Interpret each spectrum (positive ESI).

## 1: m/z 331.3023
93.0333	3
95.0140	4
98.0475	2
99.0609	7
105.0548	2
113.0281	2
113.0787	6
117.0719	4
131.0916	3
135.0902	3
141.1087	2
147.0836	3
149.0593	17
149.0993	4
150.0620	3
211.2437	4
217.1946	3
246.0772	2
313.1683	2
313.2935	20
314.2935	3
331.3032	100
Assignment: Precursor loses H2O to 313.2935. Low-mass fragments fit 105.0548 C4H9O3+. Formula: undetermined. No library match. Retention time: 8.6 min.

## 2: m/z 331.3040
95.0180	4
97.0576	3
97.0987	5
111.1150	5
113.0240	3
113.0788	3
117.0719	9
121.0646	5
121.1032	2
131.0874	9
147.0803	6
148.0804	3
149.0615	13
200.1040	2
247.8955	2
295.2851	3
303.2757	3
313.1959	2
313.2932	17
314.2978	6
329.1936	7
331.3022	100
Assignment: Precursor loses H2O to 313.2932. Low-mass fragments fit 113.0240 C5H5O3+. Formula: undetermined. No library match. Retention time: 8.4 min.

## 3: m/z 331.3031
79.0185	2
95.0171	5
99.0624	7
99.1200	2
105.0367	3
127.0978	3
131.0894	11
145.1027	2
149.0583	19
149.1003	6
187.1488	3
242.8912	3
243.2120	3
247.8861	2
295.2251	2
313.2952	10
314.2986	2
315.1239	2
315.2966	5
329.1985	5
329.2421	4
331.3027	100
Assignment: Low-mass fragments fit 79.0185 C5H3O+. Formula: undetermined. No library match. Retention time: 8.6 min.

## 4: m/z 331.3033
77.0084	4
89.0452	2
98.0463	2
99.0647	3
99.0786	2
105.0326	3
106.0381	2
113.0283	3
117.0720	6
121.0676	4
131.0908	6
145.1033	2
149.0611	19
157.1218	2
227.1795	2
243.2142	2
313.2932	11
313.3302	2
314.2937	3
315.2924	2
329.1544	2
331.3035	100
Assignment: Precursor loses H2O to 313.2932. Formula: undetermined. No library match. Retention time: 8.5 min.

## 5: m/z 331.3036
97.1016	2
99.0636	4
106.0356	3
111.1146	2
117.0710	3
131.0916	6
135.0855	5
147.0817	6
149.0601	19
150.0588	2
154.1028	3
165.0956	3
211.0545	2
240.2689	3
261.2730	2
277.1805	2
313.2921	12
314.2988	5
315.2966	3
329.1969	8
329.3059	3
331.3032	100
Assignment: Precursor loses H2O to 313.2921. Low-mass fragments fit 97.1016 C7H13+. Formula: undetermined. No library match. Retention time: 8.4 min.

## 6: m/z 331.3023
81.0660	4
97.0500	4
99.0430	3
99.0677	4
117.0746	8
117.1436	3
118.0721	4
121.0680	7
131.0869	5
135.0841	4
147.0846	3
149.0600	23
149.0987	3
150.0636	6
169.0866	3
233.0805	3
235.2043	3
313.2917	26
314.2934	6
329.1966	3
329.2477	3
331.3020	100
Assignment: Precursor loses H2O to 313.2917. Low-mass fragments fit 97.0500 C3H5N4+. Formula: undetermined. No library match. Retention time: 8.7 min.

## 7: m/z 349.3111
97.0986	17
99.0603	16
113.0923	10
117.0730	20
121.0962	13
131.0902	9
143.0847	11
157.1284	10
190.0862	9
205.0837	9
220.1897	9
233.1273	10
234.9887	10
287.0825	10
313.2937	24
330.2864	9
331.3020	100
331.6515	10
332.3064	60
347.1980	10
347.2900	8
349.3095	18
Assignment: Ion formula probably C23H41O2+. Retention time: 8.5 min.

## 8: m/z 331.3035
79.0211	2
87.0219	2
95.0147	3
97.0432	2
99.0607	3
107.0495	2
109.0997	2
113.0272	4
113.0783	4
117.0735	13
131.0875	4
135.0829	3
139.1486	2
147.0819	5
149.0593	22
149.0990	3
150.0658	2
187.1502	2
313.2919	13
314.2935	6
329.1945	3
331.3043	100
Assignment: Precursor loses H2O to 313.2919. Formula: undetermined. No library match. Retention time: 8.5 min.

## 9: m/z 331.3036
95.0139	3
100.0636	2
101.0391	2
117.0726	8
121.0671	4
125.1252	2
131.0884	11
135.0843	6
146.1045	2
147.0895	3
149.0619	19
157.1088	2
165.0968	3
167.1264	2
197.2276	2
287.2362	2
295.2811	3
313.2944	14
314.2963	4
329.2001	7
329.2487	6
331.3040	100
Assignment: Precursor loses H2O to 313.2944, 2 H2O to 295.2811. Low-mass fragments fit 101.0391 C8H5+, 95.0139 C5H3O2+. Formula: undetermined. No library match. Retention time: 8.5 min.

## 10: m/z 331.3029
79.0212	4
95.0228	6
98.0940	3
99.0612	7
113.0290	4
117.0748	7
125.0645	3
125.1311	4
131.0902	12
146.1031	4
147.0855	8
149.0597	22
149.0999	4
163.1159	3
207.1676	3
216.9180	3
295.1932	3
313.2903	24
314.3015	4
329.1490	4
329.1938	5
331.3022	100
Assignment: Formula: undetermined. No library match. Retention time: 8.4 min.

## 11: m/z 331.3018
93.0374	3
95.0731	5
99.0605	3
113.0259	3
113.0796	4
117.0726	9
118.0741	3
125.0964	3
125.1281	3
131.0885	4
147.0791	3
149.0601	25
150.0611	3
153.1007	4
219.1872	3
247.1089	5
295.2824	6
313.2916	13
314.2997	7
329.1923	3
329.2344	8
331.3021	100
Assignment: Precursor loses H2O to 313.2916, 2 H2O to 295.2824. Formula: undetermined. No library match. Retention time: 8.7 min.

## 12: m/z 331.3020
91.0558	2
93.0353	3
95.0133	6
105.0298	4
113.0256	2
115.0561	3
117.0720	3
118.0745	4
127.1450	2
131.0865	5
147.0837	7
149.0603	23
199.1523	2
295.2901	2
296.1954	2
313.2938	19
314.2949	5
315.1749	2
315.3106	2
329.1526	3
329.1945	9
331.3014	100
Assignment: Low-mass fragments fit 131.0865 C10H11+, 95.0133 C5H3O2+. Formula: undetermined. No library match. Retention time: 8.4 min.

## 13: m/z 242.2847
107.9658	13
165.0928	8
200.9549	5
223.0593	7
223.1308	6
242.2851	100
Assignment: Ion formula probably C16H36N+. Retention time: 8.6 min.

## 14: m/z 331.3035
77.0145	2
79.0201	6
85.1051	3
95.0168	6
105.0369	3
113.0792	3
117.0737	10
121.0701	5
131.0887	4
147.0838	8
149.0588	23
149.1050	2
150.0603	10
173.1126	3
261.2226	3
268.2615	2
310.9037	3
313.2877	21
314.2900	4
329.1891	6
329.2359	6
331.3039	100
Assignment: Formula: undetermined. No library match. Retention time: 8.6 min.

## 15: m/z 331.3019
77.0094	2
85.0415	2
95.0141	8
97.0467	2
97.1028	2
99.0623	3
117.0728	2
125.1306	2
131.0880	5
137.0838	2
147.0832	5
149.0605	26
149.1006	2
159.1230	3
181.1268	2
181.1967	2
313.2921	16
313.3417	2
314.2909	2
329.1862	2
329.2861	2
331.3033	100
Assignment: Precursor loses H2O to 313.2921. Formula: undetermined. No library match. Retention time: 8.5 min.

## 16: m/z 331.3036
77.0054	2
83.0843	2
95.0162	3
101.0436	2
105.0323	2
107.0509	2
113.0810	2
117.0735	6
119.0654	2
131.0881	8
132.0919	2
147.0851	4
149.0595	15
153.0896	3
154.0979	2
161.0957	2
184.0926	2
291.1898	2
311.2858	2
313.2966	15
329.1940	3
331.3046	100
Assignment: Low-mass fragments fit 113.0810 C4H9N4+, 83.0843 C6H11+. Formula: undetermined. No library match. Retention time: 8.5 min.

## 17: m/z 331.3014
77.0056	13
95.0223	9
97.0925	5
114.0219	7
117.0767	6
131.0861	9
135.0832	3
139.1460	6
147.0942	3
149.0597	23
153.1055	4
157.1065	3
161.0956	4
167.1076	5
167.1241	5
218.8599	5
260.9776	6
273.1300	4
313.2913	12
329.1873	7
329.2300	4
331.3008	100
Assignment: Precursor loses H2O to 313.2913. Low-mass fragments fit 131.0861 C10H11+. Formula: undetermined. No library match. Retention time: 8.7 min.

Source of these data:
MS platform: maXis
Run type: blank
Study: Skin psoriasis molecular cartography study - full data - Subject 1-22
Keywords: Skin, Psoriasis
